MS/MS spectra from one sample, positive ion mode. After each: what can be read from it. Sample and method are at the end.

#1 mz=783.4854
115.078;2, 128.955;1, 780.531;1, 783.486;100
Ion formula C40H72NaO13+; adduct and structure open. This ion alone may not settle the call. Retention 7.6 min.

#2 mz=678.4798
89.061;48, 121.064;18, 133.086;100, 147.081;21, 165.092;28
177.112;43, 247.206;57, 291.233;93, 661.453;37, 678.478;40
Neutral losses: NH3 to 661.453. Tentatively CCCCCCCCCc1ccc(OCCOCCOCCOCCOCCOCCOCCOCCOCCOCCO)cc1 or a related isomer (C35H64O11, [M+NH4]+). Confidence 0.51. Retention 7.0 min.
Candidates for C35H64O11 [M+NH4]+, with the chance of each: CCCCCCCCCc1ccc(OCCOCCOCCOCCOCCOCCOCCOCCOCCOCCO)cc1 (0.27); CCCCCCC(C)(C)c1ccc(OCCOCCOCCOCCOCCOCCOCCOCCOCCOCCO)cc1 (0.16); CC(C)CC(C)CC(C)c1ccc(OCCOCCOCCOCCOCCOCCOCCOCCOCCOCCO)cc1 (0.04); other (0.53)

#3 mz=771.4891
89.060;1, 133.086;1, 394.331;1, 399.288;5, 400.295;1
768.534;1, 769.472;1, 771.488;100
Low-mass fragments fit 89.060 C4H9O2+. Retention 6.9 min.

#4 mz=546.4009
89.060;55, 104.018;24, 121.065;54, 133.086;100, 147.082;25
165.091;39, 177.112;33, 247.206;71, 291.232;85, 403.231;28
Assigned ions: 291.232 C19H31O2+, 247.206 C17H27O+, 165.091 C10H13O2+, 121.065 C8H9O+. Tentatively CCCCCCCCCc1ccc(OCCOCCOCCOCCOCCOCCOCCO)cc1 or a related isomer (C29H52O8, [M+NH4]+). Class: Benzene and substituted derivatives. Confidence 0.52. Retention 7.0 min.
Candidates for C29H52O8 [M+NH4]+, with the chance of each: CCCCCCCCCc1ccc(OCCOCCOCCOCCOCCOCCOCCO)cc1 (0.22); CCCCCCC(C)(C)c1ccc(OCCOCCOCCOCCOCCOCCOCCO)cc1 (0.18); other (0.60)

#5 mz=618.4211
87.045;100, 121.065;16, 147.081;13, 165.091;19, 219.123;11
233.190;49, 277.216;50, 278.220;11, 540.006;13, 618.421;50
Tentatively CCCCCCCCc1ccc(OCCOCCOCCOCCOCCOCCOCCOCCOC(C)=O)cc1 or a related isomer (C32H56O10, [M+NH4]+). Confidence 0.51. Retention 7.2 min.
Candidates for C32H56O10 [M+NH4]+, with the chance of each: CCCCCCCCc1ccc(OCCOCCOCCOCCOCCOCCOCCOCCOC(C)=O)cc1 (0.28); CC(=O)OCCOCCOCCOCCOCCOCCOCCOCCOc1ccc(C(C)(C)CC(C)(C)C)cc1 (in silico) (0.11); other (0.61)

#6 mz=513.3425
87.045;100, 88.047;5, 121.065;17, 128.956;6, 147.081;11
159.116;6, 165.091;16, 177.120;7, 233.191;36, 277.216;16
Fragments: 233.191 C16H25O+, 165.091 C10H13O2+, 121.065 C8H9O+, 87.045 C4H7O2+. Tentatively CCCCCCCCc1ccc(OCCOCCOCCOCCOCCOCCOC(C)=O)cc1 (C28H48O8, [M+H]+). Confidence 0.65. Retention 7.2 min.
Candidates for C28H48O8 [M+H]+, with the chance of each: CCCCCCCCc1ccc(OCCOCCOCCOCCOCCOCCOC(C)=O)cc1 (0.65); other (0.35)

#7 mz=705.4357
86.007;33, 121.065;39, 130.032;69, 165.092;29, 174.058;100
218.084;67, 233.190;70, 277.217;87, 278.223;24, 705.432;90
Low-mass fragments fit 121.065 C8H9O+. Retention 7.3 min.

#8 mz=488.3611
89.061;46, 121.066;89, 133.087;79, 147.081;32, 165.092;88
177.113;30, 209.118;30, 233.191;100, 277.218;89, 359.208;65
Peaks explained: 165.092 C10H13O2+, 121.066 C8H9O+. Ion formula C26H50NO7+; adduct and structure open. Class: Benzene and substituted derivatives. Confidence 1.00. Retention 6.7 min.

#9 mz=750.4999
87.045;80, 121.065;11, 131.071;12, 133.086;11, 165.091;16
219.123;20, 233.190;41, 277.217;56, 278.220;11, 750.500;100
Main product ions: 277.217 C18H29O2+, 87.045 C4H7O2+. Tentatively CCCCCCCCc1ccc(OCCOCCOCCOCCOCCOCCOCCOCCOCCOCCOCCOC(C)=O)cc1 or a related isomer (C38H68O13, [M+NH4]+). Confidence 0.51. Retention 7.1 min.
Candidates for C38H68O13 [M+NH4]+, with the chance of each: CCCCCCCCc1ccc(OCCOCCOCCOCCOCCOCCOCCOCCOCCOCCOCCOC(C)=O)cc1 (0.30); CC(=O)OCCOCCOCCOCCOCCOCCOCCOCCOCCOCCOCCOc1ccc(C(C)(C)CC(C)(C)C)cc1 (in silico) (0.11); other (0.59)

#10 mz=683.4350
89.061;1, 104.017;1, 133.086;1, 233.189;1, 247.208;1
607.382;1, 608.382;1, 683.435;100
C35H64NaO11+; most likely C35H64O11 as [M+Na]+. No structure assigned. This ion alone may not settle the call. Confidence 0.73. Retention 7.0 min.

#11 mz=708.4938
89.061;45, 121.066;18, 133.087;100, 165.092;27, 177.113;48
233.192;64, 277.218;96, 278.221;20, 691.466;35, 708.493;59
Neutral losses: NH3 to 691.466. Low-mass fragments fit 121.066 C8H9O+. Retention 6.7 min.

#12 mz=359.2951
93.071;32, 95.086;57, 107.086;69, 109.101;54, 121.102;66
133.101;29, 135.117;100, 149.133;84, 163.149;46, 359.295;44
Tentatively Lithocholic acid, CC(CCC(=O)O)C1CCC2C3CCC4CC(O)CCC4(C)C3CCC12C (C24H40O3, [M+H-H2O]+). Class: Steroids and steroid derivatives. Confidence 0.60. Retention 6.8 min.
Candidates for C24H40O3 [M+H-H2O]+, with the chance of each: Lithocholic acid, CC(CCC(=O)O)C1CCC2C3CCC4CC(O)CCC4(C)C3CCC12C (0.60); CC(CCC(=O)O)C1CCC2C3CCC4CCCC(O)C4(C)C3CCC12C (0.04); 7alpha-Hydroxy-5beta-cholan-24-oic Acid, CC(CCC(=O)O)C1CCC2C3C(O)CC4CCCCC4(C)C3CCC12C (0.03); other (0.33)

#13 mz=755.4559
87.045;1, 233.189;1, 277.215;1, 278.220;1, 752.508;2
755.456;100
C38H68NaO13+; most likely C38H68O13 as [M+Na]+. No structure assigned. This ion alone may not settle the call. Confidence 0.88. Retention 7.1 min.

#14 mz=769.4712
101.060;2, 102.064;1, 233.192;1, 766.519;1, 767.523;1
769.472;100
Ion formula C39H70NaO13+; adduct and structure open. This ion alone may not settle the call. Retention 7.3 min.

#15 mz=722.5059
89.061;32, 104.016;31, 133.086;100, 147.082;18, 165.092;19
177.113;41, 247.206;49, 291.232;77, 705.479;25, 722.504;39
Neutral losses: NH3 to 705.479. Tentatively CCCCCCCCCc1ccc(OCCOCCOCCOCCOCCOCCOCCOCCOCCOCCOCCO)cc1 or a related isomer (C37H68O12, [M+NH4]+). Confidence 0.52. Retention 7.0 min.
Candidates for C37H68O12 [M+NH4]+, with the chance of each: CCCCCCCCCc1ccc(OCCOCCOCCOCCOCCOCCOCCOCCOCCOCCOCCO)cc1 (0.27); CCCCCCC(C)(C)c1ccc(OCCOCCOCCOCCOCCOCCOCCOCCOCCOCCOCCO)cc1 (0.14); CCC(C)CCC(CC)c1ccc(OCCOCCOCCOCCOCCOCCOCCOCCOCCOCCOCCO)cc1 (0.03); other (0.56)

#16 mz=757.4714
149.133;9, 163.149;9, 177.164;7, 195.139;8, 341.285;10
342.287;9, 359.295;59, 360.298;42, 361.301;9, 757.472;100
C38H70NaO13+; most likely C38H70O13 as [M+Na]+. No structure assigned. This ion alone may not settle the call. Confidence 0.73. Retention 6.9 min.

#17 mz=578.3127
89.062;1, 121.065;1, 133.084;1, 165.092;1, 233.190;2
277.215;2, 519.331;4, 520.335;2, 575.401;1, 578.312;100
Ion formula probably C29H49NNaO7S+. This ion alone may not settle the call. Confidence 0.77. Retention 7.4 min.

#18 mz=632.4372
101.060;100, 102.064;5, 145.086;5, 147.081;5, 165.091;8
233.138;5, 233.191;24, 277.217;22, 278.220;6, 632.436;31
Main product ions: 277.217 C18H29O2+, 233.191 C16H25O+, 165.091 C10H13O2+, 101.060 C5H9O2+. Tentatively CCCCCCCCc1ccc(OCCOCCOCCOCCOCCOCCOCCOCCC(=O)OCC)cc1 or a related isomer (C33H58O10, [M+NH4]+). Confidence 0.51. Retention 7.4 min.
Candidates for C33H58O10 [M+NH4]+, with the chance of each: CCC(=O)OCCOCCOCCOCCOCCOCCOCCOCCOc1ccc(C(C)(C)CC(C)(C)C)cc1 (in silico) (0.08); CCCCCCCCc1ccc(OCCOCCOCCOCCOCCOCCOCCOCCC(=O)OCC)cc1 (0.03); other (0.89)

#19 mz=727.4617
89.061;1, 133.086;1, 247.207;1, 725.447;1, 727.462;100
Ion formula probably C37H68NaO12+. This scan alone may not settle the call. Confidence 0.75. Retention 6.9 min.

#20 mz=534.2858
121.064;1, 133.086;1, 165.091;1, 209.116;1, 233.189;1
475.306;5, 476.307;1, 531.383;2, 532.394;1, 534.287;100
Assigned ions: 475.306 C26H44NaO6+, 233.189 C14H26NaO+. Ion formula probably C27H45NNaO6S+. Confidence 0.73. Retention 7.4 min.

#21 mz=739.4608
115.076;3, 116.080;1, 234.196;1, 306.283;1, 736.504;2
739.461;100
Tentatively CCCCCCCCc1ccc(OCCOCCOCCOCCOCCOCCOCCOCCOCCOCCOC(=O)CCC)cc1 (C38H68O12, [M+Na]+). This ion alone may not settle the call. Confidence 0.55. Retention 7.6 min.

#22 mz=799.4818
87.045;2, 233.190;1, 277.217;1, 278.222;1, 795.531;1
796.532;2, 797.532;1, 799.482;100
C40H72NaO14+; most likely C40H72O14 as [M+Na]+. No structure assigned. This ion alone may not settle the call. Confidence 0.89. Retention 7.1 min.

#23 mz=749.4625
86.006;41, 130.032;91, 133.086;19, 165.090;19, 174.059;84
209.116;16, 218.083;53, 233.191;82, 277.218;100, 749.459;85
Unassigned. Retention 7.3 min.

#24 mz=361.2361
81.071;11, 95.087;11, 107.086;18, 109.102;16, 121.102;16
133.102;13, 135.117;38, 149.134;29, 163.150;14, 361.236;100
Ion formula probably C20H34NaO4+. Class: Prenol lipids. This scan alone may not settle the call. Confidence 0.88. Retention 6.8 min.

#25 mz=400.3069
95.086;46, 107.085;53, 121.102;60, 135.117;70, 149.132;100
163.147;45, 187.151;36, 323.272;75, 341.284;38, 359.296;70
Ion formula probably C22H42NO5+. This scan alone may not settle the call. Retention 6.9 min.

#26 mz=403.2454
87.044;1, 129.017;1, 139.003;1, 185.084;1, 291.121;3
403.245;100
Fragment formulas: 291.121 C14H20NaO5+, 87.044 C4H7O2+. C22H36NaO5+; most likely C22H36O5 as [M+Na]+. No structure assigned. Confidence 0.77. Retention 7.3 min.
Candidates for C22H36O5 [M+Na]+, with the chance of each: Limaprost, CCCCC(C)CC(O)C=CC1C(O)CC(=O)C1CCCCC=CC(=O)O (0.10); other (0.90)

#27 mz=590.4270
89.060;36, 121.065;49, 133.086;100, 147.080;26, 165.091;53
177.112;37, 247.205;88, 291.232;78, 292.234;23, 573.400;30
Neutral losses: NH3 to 573.400. Tentatively CCCCCCCCCc1ccc(OCCOCCOCCOCCOCCOCCOCCOCCO)cc1 or a related isomer (C31H56O9, [M+NH4]+). Class: Benzene and substituted derivatives. Confidence 0.52. Retention 7.1 min.
Candidates for C31H56O9 [M+NH4]+, with the chance of each: CCCCCCC(C)(C)c1ccc(OCCOCCOCCOCCOCCOCCOCCOCCO)cc1 (0.19); CCCCCCCCCc1ccc(OCCOCCOCCOCCOCCOCCOCCOCCO)cc1 (0.19); other (0.62)

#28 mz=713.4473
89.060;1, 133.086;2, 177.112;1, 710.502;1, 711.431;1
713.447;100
C36H66NaO12+; most likely C36H66O12 as [M+Na]+. No structure assigned. This ion alone may not settle the call. Confidence 0.74. Retention 6.8 min.

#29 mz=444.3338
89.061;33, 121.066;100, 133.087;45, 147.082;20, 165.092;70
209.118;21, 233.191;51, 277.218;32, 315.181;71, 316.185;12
Tentatively CC(C)(C)CC(C)(C)c1ccc(OCCOCCOCCOCCOCCO)cc1 (C24H42O6, [M+NH4]+). Class: Benzene and substituted derivatives. Confidence 0.68. Retention 6.7 min.
Candidates for C24H42O6 [M+NH4]+, with the chance of each: CC(C)(C)CC(C)(C)c1ccc(OCCOCCOCCOCCOCCO)cc1 (0.68); CCCCCC(C)(C)c1ccc(OCCOCCOCCOCCOCCO)cc1 (0.04); other (0.28)

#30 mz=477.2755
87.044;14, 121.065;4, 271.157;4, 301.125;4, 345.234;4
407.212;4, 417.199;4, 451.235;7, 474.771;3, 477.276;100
Neutral losses: C5H8O4 to 345.234. Low-mass fragments fit 121.065 C8H9O+, 87.044 C4H7O2+. Retention 7.0 min.

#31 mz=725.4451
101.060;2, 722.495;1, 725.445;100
C37H66NaO12+; most likely C37H66O12 as [M+Na]+. No structure assigned. This ion alone may not settle the call. Confidence 0.92. Retention 7.4 min.

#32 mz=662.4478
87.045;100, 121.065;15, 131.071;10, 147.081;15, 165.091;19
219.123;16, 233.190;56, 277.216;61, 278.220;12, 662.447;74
Tentatively CCCCCCCCc1ccc(OCCOCCOCCOCCOCCOCCOCCOCCOCCOC(C)=O)cc1 or a related isomer (C34H60O11, [M+NH4]+). Confidence 0.52. Retention 7.1 min.
Candidates for C34H60O11 [M+NH4]+, with the chance of each: CCCCCCCCc1ccc(OCCOCCOCCOCCOCCOCCOCCOCCOCCOC(C)=O)cc1 (0.22); CC(=O)OCCOCCOCCOCCOCCOCCOCCOCCOCCOc1ccc(C(C)(C)CC(C)(C)C)cc1 (in silico) (0.06); other (0.72)

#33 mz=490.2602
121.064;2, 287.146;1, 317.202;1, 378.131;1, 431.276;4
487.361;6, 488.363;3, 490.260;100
Ion formula probably C25H41NNaO5S+. This ion alone may not settle the call. Retention 7.5 min.

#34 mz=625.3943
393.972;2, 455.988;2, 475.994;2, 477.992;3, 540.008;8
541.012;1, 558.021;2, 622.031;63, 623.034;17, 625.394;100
Ion formula probably C32H58NaO10+. This ion alone may not settle the call. Retention 6.8 min.

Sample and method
Organism: Homo sapiens
Acquired on: maXis
Study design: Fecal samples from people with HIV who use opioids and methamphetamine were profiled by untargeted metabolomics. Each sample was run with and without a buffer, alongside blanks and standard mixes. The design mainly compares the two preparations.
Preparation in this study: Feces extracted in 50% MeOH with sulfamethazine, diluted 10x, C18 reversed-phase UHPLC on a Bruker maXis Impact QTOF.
Sample metadata: treatment: with buffer; clinical group: HIV infection with opioid and methamphetamine addiction; method: C18 RP-UHPLC, Bruker maXis Impact; extract: 50% methanol; material: feces
Project: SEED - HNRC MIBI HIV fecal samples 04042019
